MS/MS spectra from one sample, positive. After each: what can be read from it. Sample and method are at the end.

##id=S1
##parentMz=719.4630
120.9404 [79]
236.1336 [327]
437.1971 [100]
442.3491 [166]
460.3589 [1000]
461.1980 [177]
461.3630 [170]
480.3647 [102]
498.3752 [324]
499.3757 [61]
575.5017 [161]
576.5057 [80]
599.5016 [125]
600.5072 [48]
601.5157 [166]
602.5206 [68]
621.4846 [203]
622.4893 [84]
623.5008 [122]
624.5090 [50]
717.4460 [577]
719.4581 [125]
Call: Tentative composition C39H69NaO8P+. This scan alone may not settle the call. Eluted at 466 s.

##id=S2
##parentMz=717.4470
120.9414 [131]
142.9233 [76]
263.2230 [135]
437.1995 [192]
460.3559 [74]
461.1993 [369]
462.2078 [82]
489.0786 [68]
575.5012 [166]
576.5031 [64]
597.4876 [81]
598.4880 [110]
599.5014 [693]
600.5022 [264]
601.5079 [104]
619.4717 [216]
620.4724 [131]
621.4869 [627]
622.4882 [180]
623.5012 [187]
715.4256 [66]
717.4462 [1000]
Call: Tentative composition C39H67NaO8P+. Eluted at 543 s.

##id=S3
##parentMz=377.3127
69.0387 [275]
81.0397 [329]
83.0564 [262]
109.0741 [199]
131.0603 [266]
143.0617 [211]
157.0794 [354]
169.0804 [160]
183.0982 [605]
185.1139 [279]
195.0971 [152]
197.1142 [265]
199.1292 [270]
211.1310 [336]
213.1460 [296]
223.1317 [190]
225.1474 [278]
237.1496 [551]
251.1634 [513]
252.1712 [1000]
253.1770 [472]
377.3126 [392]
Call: Low-mass fragments fit 131.0603 C8H7N2+. No confident formula. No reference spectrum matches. Eluted at 436 s.

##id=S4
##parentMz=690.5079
81.0388 [19]
95.0573 [34]
109.0743 [56]
120.9399 [49]
121.0744 [17]
123.0914 [50]
135.0924 [15]
154.9874 [34]
161.1121 [15]
239.2241 [50]
245.2101 [18]
263.2244 [67]
313.2643 [29]
337.2665 [30]
340.2743 [14]
393.2312 [18]
433.2242 [14]
573.4812 [22]
575.5018 [1000]
576.5052 [336]
577.5081 [70]
597.4850 [317] = C32H70O7P+ loss of C5H3NO
Call: Tentative composition C37H73NO8P+. Likely class: Glycerophospholipids. Eluted at 424 s.

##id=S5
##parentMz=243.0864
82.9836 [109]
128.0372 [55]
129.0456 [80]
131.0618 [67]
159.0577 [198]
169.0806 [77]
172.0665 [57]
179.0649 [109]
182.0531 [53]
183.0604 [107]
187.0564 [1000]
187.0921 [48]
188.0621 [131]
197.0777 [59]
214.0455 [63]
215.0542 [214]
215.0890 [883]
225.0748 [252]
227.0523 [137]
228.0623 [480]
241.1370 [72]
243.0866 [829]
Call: Mass differences fit H2O to 225.0748, C2H4 to 215.0542. No confident formula. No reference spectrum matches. Eluted at 484 s.

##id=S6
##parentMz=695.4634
81.0391 [52]
95.0570 [137]
109.0751 [89]
120.9413 [296]
123.0915 [81]
135.0937 [47]
137.1104 [60]
239.2217 [63]
245.2105 [60] = C14H29O3+
263.2219 [148] = C14H31O4+
337.2650 [95]
433.2253 [54]
460.3578 [56]
575.5027 [863] = C35H68NaO4+
576.5062 [435]
577.5089 [186]
597.4841 [1000] = C37H66NaO4+ loss of H3PO4
598.4880 [519]
599.5001 [465] = C37H68NaO4+ loss of HO4P
600.5040 [165]
601.5160 [84]
695.4648 [477] = C37H69NaO8P+ precursor
Call: Probably PA 34:2, C37H69O8P, as [M+Na]+. This scan alone may not settle the call. Eluted at 424 s.

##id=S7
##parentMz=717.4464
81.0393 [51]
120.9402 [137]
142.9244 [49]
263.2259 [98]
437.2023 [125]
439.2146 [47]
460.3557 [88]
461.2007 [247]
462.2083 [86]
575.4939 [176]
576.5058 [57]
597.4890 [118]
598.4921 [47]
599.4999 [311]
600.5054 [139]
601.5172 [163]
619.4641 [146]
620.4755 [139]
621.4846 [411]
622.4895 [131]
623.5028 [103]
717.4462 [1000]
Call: Tentative composition C39H67NaO8P+. This scan alone may not settle the call. Eluted at 495 s.

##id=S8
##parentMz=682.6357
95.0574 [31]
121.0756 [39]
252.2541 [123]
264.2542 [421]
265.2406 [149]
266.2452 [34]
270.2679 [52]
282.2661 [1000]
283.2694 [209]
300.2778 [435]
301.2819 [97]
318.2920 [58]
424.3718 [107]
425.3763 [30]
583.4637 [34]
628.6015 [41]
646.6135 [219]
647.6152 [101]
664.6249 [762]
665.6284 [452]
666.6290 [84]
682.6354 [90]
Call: Tentative composition C42H84NO5+. Some main peaks are unassigned, so the spectrum may be mixed. Eluted at 434 s.

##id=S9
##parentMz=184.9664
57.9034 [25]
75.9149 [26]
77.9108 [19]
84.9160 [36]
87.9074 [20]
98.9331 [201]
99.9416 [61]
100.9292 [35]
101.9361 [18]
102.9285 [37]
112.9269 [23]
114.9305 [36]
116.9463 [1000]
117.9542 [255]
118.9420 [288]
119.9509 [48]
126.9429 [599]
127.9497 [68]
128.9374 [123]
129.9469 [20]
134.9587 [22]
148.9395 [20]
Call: Reads as inorganic or metal-containing ion. Eluted at 562 s.

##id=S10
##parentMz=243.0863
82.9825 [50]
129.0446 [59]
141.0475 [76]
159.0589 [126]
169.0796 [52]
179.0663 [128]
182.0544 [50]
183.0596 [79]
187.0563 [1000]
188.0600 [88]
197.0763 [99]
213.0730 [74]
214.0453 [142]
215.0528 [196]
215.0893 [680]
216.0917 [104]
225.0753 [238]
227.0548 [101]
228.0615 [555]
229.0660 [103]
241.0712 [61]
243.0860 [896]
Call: Mass differences fit H2O to 225.0753. Low-mass fragments fit 129.0446 C8H5N2+. No confident formula. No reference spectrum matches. Eluted at 445 s.

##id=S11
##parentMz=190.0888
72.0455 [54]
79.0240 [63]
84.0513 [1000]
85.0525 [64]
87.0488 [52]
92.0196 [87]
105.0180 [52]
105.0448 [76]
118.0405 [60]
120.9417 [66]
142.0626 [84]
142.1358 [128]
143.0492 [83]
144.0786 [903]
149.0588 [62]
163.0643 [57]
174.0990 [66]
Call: No confident formula. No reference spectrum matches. Eluted at 460 s.

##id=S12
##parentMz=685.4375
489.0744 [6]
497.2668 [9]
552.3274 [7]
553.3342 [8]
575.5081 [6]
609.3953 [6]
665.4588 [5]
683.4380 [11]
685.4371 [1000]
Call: Tentative composition C42H63NaO4P+. Another ion of the same compound would help confirm this. Eluted at 510 s.

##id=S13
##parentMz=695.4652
97.0740 [76]
107.0583 [53]
120.9399 [172]
176.0493 [50]
184.9597 [93]
239.2212 [82]
248.0721 [50]
263.2276 [74]
337.2638 [59]
433.2291 [73]
489.0821 [77]
511.0646 [86]
531.0954 [52]
575.5034 [780] = C35H68NaO4+
576.5062 [502]
577.5129 [93]
597.4859 [1000] = C37H66NaO4+ loss of H3PO4
598.4875 [573]
599.4955 [93]
692.5085 [54]
693.4640 [51]
695.4634 [470] = C37H69NaO8P+ precursor
Call: Probably PA 34:2, C37H69O8P, as [M+Na]+. Eluted at 531 s.

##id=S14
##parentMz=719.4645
81.0399 [39]
95.0573 [56]
109.0746 [45]
120.9408 [252]
123.0914 [49]
263.2228 [83] = C14H31O4+
439.2141 [67]
457.2268 [63]
461.1980 [58]
575.5035 [259]
576.5049 [129]
577.5071 [33]
599.5029 [713] = C37H68NaO4+
600.5069 [357]
601.5092 [115]
619.4675 [34]
621.4854 [1000] = C39H66NaO4+ loss of H3PO4
622.4872 [503]
623.4911 [112]
716.4319 [28]
717.4456 [179]
719.4624 [436] = C39H69NaO8P+ precursor
Call: Tentative composition C39H69NaO8P+. Eluted at 552 s.

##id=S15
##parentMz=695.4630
95.0570 [85]
120.9394 [264]
158.0594 [85]
194.0833 [135]
239.2238 [77]
263.2226 [132] = C14H31O4+
340.2726 [173] = C22H37NaO+•
364.2782 [157]
432.3275 [119]
433.2262 [62]
433.3269 [68] = C25H46NaO4+
439.2137 [64]
456.3321 [70]
575.5002 [873] = C35H68NaO4+
576.5041 [363]
577.5128 [112]
594.4561 [67]
597.4835 [1000] = C37H66NaO4+ loss of H3PO4
598.4868 [483]
599.5016 [108] = C37H68NaO4+ loss of HO4P
692.5974 [72]
695.4620 [481] = C37H69NaO8P+ precursor
Call: Probably PA 34:2, C37H69O8P, as [M+Na]+. Eluted at 495 s.

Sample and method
Organism or sample type: Boletopsis grisea group
Instrument: impact HD
Material: mushroom fruiting body tissue
Extract: methanol
Setting: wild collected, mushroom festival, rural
Study: Mount Pisgah Mushrooms 2019 Samples
